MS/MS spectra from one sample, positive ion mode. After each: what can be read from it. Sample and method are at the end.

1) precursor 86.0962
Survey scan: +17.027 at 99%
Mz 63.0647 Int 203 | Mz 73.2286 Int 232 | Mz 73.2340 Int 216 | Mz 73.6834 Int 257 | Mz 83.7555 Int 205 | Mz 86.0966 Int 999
The ion is C5H12N+. This scan alone may not settle the call. Much of the strong signal is not assigned to this ion. RT 9.8 min. CE 50.

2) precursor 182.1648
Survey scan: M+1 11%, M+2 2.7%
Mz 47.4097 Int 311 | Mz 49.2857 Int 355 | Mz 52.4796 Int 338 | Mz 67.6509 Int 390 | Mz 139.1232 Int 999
The ion is C10H20N3+. This scan alone may not settle the call. Much of the strong signal is not assigned to this ion. RT 9.9 min. CE 50.

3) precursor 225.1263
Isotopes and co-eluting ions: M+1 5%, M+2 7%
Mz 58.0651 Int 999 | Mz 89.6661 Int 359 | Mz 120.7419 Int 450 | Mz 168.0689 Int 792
The ion is C8H21N2O3S+. (p = 0.99). RT 9.8 min. CE 50.
Peak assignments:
168.0689: C5H14NO3S+ (loss of C3H7N)
58.0651: C3H8N+ (loss of C5H13NO3S)
Chance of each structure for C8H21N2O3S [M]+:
3-aminopropyl-dimethyl-(3-sulfopropyl)azanium, C[N+](C)(CCCN)CCCS(=O)(=O)O, p=0.30
not listed, p=0.70

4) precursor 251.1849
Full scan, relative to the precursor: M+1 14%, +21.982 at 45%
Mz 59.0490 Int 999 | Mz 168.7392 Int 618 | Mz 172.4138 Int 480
The ion is C12H27O5+. This scan alone may not settle the call. Much of the strong signal is not assigned to this ion. RT 9.8 min. CE 50.

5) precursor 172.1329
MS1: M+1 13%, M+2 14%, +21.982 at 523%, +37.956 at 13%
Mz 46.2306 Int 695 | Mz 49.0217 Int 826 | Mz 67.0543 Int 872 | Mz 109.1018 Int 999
The ion is C9H18NO2+. (p = 0.99). RT 9.9 min. CE 50.
Peak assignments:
109.1018: C8H13+ (loss of CH5NO2)
67.0543: C5H7+ (loss of C4H11NO2)

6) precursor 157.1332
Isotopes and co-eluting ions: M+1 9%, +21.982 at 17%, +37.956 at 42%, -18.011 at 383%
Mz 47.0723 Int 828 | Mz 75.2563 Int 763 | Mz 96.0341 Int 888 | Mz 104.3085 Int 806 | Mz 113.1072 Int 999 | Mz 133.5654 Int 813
Ion formula probably C8H17N2O+. Much of the strong signal is not assigned to this ion. RT 9.8 min. CE 50.

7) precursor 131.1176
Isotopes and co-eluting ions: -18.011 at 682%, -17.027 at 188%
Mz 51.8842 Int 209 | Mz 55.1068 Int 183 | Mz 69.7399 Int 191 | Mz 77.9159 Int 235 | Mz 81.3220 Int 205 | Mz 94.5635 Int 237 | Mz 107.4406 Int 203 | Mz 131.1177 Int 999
The ion is C6H15N2O+. This scan alone may not settle the call. RT 9.8 min. CE 50.

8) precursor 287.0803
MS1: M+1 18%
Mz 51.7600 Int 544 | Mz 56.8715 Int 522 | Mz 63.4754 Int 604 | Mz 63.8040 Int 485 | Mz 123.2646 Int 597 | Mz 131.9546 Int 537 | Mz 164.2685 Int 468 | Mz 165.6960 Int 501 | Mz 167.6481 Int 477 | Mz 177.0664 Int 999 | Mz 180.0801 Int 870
Ion formula probably C9H21O6P2+. This scan alone may not settle the call. Much of the strong signal is not assigned to this ion. RT 9.8 min. CE 50.

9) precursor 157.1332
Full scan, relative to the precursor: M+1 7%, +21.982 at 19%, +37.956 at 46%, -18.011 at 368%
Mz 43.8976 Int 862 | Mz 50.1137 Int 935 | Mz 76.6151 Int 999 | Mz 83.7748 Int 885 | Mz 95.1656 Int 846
The ion is C8H17N2O+. This scan alone may not settle the call. Much of the strong signal is not assigned to this ion. RT 9.9 min. CE 50.

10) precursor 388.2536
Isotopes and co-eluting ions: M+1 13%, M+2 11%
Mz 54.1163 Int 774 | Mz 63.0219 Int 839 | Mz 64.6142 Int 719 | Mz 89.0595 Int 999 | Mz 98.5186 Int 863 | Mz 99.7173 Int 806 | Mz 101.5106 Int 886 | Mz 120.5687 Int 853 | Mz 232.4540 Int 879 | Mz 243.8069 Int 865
[M+NH4]+ of C16H34O9; best candidate, uncertain: Octaethylene glycol, OCCOCCOCCOCCOCCOCCOCCOCCO. Much of the strong signal is not assigned to this ion. RT 9.9 min. CE 50.

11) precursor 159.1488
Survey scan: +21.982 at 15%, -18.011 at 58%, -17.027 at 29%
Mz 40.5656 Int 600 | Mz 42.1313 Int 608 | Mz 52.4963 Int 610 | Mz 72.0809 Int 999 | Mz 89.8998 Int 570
The ion is C8H19N2O+. This scan alone may not settle the call. Much of the strong signal is not assigned to this ion. RT 9.8 min. CE 50.

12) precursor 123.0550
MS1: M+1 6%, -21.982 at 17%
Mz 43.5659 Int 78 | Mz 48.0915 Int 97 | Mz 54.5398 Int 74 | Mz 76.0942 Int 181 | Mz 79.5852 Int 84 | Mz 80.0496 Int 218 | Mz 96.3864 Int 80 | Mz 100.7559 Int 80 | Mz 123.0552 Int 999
The ion is C6H7N2O+. This scan alone may not settle the call. RT 9.8 min. CE 50.

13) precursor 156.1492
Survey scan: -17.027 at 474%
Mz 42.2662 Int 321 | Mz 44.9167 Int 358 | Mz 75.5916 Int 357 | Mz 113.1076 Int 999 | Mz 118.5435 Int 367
Ion C8H18N3+, likely [M+H]+ of C8H17N3; structure open. Much of the strong signal is not assigned to this ion. RT 9.8 min. CE 50.

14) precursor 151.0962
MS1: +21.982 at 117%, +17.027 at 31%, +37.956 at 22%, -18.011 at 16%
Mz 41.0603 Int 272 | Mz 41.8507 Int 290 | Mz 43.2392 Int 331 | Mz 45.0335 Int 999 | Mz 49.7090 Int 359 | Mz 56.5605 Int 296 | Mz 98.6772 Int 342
The ion is C6H15O4+. This scan alone may not settle the call. Much of the strong signal is not assigned to this ion. RT 9.8 min. CE 50.

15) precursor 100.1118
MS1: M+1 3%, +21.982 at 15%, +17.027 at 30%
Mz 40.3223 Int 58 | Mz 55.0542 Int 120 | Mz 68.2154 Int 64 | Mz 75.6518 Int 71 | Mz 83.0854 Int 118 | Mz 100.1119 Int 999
The ion is C6H14N+. (p = 1.00). RT 9.8 min. CE 50.
Peak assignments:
100.1119: C6H14N+ precursor
83.0854: C6H11+ (loss of NH3)
55.0542: C4H7+ (loss of C2H7N)

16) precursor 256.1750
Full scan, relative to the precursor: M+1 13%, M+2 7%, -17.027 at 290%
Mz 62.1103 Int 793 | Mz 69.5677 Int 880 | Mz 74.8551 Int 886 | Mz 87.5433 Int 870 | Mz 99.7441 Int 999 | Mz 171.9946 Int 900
The ion is C10H26NO6+. Another ion of the same compound would help confirm this. Much of the strong signal is not assigned to this ion. RT 9.8 min. CE 50.

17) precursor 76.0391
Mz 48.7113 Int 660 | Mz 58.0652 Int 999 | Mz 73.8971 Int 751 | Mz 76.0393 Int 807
Ion formula probably C2H6NO2+. This scan alone may not settle the call. Much of the strong signal is not assigned to this ion. RT 9.9 min. CE 50.

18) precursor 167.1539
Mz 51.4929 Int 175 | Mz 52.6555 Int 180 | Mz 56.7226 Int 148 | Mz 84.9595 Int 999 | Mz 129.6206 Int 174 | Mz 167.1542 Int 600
Ion formula probably C10H19N2+. This scan alone may not settle the call. Much of the strong signal is not assigned to this ion. The spectrum may be mixed. RT 9.8 min. CE 50.

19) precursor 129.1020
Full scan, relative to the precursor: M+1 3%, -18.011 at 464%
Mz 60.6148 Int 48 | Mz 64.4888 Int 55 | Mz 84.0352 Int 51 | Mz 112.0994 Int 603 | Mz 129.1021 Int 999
Ion C6H13N2O+, likely [M+H]+ of C6H12N2O; structure open. This scan alone may not settle the call. (p = 0.73). RT 9.8 min. CE 50.
Chance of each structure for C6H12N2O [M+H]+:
N-(3,4,5,6-tetrahydro-2H-azepin-7-yl)hydroxylamine, ONC1=NCCCCC1, p=0.25
not listed, p=0.75

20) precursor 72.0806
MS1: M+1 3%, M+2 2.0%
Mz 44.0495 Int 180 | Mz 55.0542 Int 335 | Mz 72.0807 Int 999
Ion C4H10N+, likely [M+H]+ of C4H9N; structure open. (p = 0.88). RT 9.8 min. CE 50.
Peak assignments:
72.0807: C4H10N+ precursor
55.0542: C4H7+ (loss of NH3)
44.0495: C2H6N+ (loss of C2H4)
Chance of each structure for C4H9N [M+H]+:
Pyrrolidine, C1CCNC1, p=0.18
butan-1-imine, CCCC=N, p=0.03
not listed, p=0.79

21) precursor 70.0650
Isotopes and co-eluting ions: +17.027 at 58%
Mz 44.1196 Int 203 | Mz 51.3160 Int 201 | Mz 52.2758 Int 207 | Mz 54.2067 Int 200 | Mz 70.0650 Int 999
The ion is C4H8N+. May be an in-source fragment. RT 9.8 min. CE 50.

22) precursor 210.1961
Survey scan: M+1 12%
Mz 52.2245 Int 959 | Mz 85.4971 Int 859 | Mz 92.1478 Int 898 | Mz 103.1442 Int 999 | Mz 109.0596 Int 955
Ion formula probably C12H24N3+. This scan alone may not settle the call. Much of the strong signal is not assigned to this ion. RT 9.8 min. CE 50.

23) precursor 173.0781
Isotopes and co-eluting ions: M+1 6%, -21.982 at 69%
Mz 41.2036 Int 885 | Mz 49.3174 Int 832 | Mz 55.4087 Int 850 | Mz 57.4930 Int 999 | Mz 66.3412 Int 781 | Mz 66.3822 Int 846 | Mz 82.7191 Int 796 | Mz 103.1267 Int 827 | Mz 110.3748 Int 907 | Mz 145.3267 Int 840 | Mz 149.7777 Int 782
The ion is C6H14NaO4+. Another ion of the same compound would help confirm this. Much of the strong signal is not assigned to this ion. RT 9.8 min. CE 50.

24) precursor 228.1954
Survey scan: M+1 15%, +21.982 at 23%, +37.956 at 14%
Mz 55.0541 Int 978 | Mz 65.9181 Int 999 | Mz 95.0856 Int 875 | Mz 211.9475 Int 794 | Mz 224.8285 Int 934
Ion formula probably C13H26NO2+. RT 9.9 min. CE 50.

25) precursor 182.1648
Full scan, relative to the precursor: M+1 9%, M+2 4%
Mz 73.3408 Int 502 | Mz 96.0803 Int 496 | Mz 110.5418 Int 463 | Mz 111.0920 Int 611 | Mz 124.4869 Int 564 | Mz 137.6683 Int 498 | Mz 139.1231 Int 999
Ion C10H20N3+, likely [M+H]+ of C10H19N3; structure open. (p = 0.84). RT 9.8 min. CE 50.
Peak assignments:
139.1231: C8H15N2+ (loss of C2H5N)
111.0920: C6H11N2+ (loss of C4H9N)
96.0803: C6H10N+ (loss of C4H10N2)

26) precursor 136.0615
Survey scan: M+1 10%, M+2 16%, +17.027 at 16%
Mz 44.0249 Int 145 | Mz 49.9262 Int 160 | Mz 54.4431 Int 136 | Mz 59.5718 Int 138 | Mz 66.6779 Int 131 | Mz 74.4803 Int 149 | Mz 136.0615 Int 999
The ion is C5H6N5+. This scan alone may not settle the call. RT 9.8 min. CE 50.

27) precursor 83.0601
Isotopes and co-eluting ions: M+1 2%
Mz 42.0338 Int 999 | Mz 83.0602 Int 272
The ion is C4H7N2+. This scan alone may not settle the call. (p = 0.97). RT 9.8 min. CE 50.
Peak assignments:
83.0602: C4H7N2+ precursor
42.0338: C2H4N+ (loss of C2H3N)

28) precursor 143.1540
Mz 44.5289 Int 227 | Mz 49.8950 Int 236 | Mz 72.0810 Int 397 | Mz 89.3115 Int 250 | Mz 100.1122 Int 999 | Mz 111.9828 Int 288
Ion C8H19N2+, likely [M+H]+ of C8H18N2; structure open. (p = 0.89). RT 9.9 min. CE 50.
Peak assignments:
100.1122: C6H14N+ (loss of C2H5N)
72.0810: C4H10N+ (loss of C4H9N)

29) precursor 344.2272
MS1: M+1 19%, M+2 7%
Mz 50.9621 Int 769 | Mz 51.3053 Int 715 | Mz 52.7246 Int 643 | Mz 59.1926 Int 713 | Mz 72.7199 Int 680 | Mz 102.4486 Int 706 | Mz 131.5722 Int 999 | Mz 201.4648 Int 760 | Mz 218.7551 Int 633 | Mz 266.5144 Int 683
Ion formula probably C14H34NO8+. This scan alone may not settle the call. Much of the strong signal is not assigned to this ion. RT 9.9 min. CE 50.

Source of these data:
MS platform: Thermo Orbitrap Exploris 240
Sample metadata: run type: blank
Title: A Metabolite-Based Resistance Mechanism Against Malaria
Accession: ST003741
